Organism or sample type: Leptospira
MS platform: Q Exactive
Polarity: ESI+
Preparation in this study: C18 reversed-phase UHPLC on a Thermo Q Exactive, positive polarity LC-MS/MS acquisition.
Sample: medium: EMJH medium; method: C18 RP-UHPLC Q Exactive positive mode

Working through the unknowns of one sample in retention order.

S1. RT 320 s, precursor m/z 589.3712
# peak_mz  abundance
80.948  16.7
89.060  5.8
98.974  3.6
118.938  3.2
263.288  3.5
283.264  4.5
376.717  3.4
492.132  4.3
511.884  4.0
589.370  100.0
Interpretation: Ion formula probably C32H54NaO8+. Another ion of the same compound would help confirm this.

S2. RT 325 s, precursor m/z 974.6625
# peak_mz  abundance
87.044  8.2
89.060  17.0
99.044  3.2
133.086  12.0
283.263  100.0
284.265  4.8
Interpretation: By mass alone: 133.086 C6H13O3+, 89.060 C4H9O2+, 87.044 C4H7O2+. Possible markers: 89.060 (polyethylene glycol unit). Formula: undetermined. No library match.

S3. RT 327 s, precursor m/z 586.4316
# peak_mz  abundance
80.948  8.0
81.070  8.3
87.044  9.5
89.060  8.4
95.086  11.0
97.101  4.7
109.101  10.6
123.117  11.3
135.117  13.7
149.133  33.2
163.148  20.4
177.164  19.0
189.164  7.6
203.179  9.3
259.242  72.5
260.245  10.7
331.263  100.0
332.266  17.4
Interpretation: By mass alone: 163.148 C12H19+, 149.133 C11H17+, 135.117 C10H15+, 123.117 C9H15+, 109.101 C8H13+, 95.086 C7H11+, 89.060 C4H9O2+, 87.044 C4H7O2+, 81.070 C6H9+. Formula: undetermined. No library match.

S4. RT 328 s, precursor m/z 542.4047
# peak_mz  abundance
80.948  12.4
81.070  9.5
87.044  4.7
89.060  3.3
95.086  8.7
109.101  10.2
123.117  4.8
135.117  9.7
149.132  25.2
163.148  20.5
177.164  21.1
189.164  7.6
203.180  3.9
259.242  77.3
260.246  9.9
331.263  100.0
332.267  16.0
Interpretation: By mass alone: 163.148 C12H19+, 149.132 C11H17+, 135.117 C10H15+, 109.101 C8H13+, 95.086 C7H11+, 81.070 C6H9+. Formula: undetermined. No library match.

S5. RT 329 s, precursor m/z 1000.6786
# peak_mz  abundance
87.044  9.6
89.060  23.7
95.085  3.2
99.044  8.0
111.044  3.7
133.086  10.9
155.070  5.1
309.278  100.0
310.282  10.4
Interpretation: By mass alone: 155.070 C8H11O3+, 133.086 C6H13O3+, 99.044 C5H7O2+, 89.060 C4H9O2+, 87.044 C4H7O2+. Possible markers: 89.060 (polyethylene glycol unit). Formula: undetermined. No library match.

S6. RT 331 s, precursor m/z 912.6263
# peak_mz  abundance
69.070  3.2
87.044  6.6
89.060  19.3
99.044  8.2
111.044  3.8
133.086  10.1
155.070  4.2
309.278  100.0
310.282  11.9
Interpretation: Ion C46H90NO16+, likely [M+NH4]+ of C46H86O16; structure open. Estimated probability 0.81.
Peak assignments: 309.278 C20H37O2+ | 155.070 C8H11O3+ | 133.086 C6H13O3+ | 99.044 C5H7O2+ | 89.060 C4H9O2+ | 87.044 C4H7O2+

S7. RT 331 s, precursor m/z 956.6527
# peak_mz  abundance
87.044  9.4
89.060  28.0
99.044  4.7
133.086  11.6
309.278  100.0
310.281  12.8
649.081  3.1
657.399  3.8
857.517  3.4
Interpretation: Ion formula probably C48H94NO17+. Estimated probability 0.66.
Peak assignments: 309.278 C20H37O2+ | 133.086 C6H13O3+ | 99.044 C5H7O2+ | 89.060 C4H9O2+ | 87.044 C4H7O2+

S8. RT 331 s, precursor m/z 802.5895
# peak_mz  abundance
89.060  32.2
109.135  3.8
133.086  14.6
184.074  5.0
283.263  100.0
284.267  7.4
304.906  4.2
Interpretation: [M+NH4]+ of C40H80O14; probably CCCCCCCCCCCCCCCC(=O)OCCOCCOCCOCCOCCOCCOCCOCCOCCOCCOCCOCCO or a near isomer. Estimated probability 0.72.
Candidates for C40H80O14 [M+NH4]+, with the chance of each: CCCCCCCCCCCCCCCC(=O)OCCOCCOCCOCCOCCOCCOCCOCCOCCOCCOCCOCCO: 0.72 | something else: 0.28
Peak assignments: 283.263 C18H35O2+ | 133.086 C6H13O3+ | 89.060 C4H9O2+

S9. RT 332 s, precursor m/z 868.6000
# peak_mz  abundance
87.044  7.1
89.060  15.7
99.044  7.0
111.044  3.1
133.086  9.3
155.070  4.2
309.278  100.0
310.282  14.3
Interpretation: Ion formula probably C44H86NO15+. Estimated probability 0.64.
Peak assignments: 309.278 C20H37O2+ | 155.070 C8H11O3+ | 133.086 C6H13O3+ | 99.044 C5H7O2+ | 89.060 C4H9O2+ | 87.044 C4H7O2+

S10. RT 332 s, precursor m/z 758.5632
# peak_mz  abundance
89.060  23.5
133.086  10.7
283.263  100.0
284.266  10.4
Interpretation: [M+NH4]+ of C38H76O13; probably CCCCCCCCCCCCCCCC(=O)OCCOCCOCCOCCOCCOCCOCCOCCOCCOCCOCCO or a near isomer. Class: Fatty Acyls. Estimated probability 0.71.
Candidates for C38H76O13 [M+NH4]+, with the chance of each: CCCCCCCCCCCCCCCC(=O)OCCOCCOCCOCCOCCOCCOCCOCCOCCOCCOCCO: 0.71 | something else: 0.29
Peak assignments: 283.263 C18H35O2+ | 133.086 C6H13O3+ | 89.060 C4H9O2+

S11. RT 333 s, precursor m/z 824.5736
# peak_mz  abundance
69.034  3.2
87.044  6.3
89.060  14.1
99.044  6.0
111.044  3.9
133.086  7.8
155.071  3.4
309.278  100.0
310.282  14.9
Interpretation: Ion formula probably C40H83NNaO14+. Another ion of the same compound would help confirm this. Estimated probability 0.78.
Peak assignments: 309.278 C20H37O2+ | 133.086 C6H13O3+ | 99.044 C5H7O2+ | 89.060 C4H9O2+ | 87.044 C4H7O2+

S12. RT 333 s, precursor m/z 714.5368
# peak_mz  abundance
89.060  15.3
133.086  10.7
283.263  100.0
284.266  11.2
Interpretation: [M+NH4]+ of C36H72O12; probably CCCCCCCCCCCCCCCC(=O)OCCOCCOCCOCCOCCOCCOCCOCCOCCOCCO or a near isomer. Class: Fatty Acyls. Estimated probability 0.74.
Candidates for C36H72O12 [M+NH4]+, with the chance of each: CCCCCCCCCCCCCCCC(=O)OCCOCCOCCOCCOCCOCCOCCOCCOCCOCCO: 0.74 | something else: 0.26
Peak assignments: 283.263 C18H35O2+ | 133.086 C6H13O3+ | 89.060 C4H9O2+

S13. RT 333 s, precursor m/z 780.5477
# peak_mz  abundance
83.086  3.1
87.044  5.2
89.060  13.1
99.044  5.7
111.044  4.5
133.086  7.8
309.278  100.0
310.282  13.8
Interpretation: Ion C40H78NO13+, likely [M+NH4]+ of C40H74O13; structure open. Estimated probability 0.82.
Peak assignments: 309.278 C20H37O2+ | 133.086 C6H13O3+ | 111.044 C6H7O2+ | 99.044 C5H7O2+ | 89.060 C4H9O2+ | 87.044 C4H7O2+

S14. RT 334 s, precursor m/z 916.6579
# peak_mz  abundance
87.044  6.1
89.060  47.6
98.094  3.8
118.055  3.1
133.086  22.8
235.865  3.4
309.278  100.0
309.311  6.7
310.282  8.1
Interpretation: [M+NH4]+ of C46H90O16; probably CCCCCCCCC=CCCCCCCCC(=O)OCCOCCOCCOCCOCCOCCOCCOCCOCCOCCOCCOCCOCCOCCO or a near isomer. Estimated probability 0.73.
Candidates for C46H90O16 [M+NH4]+, with the chance of each: CCCCCCCCC=CCCCCCCCC(=O)OCCOCCOCCOCCOCCOCCOCCOCCOCCOCCOCCOCCOCCOCCO: 0.73 | something else: 0.27
Peak assignments: 309.278 C20H37O2+ | 133.086 C6H13O3+ | 89.060 C4H9O2+ | 87.044 C4H7O2+

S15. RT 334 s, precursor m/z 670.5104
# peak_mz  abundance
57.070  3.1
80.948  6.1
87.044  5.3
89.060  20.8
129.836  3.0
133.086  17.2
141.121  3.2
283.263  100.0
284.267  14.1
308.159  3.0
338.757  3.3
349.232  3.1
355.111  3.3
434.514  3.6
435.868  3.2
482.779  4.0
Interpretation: Tentatively CCCCCCCCCCCCCCCC(=O)OCCOCCOCCOCCOCCOCCOCCOCCOCCO or a related isomer (C34H68O11, [M+NH4]+). Class: Fatty Acyls. Estimated probability 0.68.
Candidates for C34H68O11 [M+NH4]+, with the chance of each: CCCCCCCCCCCCCCCC(=O)OCCOCCOCCOCCOCCOCCOCCOCCOCCO: 0.68 | something else: 0.32
Peak assignments: 283.263 C18H35O2+ | 133.086 C6H13O3+ | 89.060 C4H9O2+ | 87.044 C4H7O2+
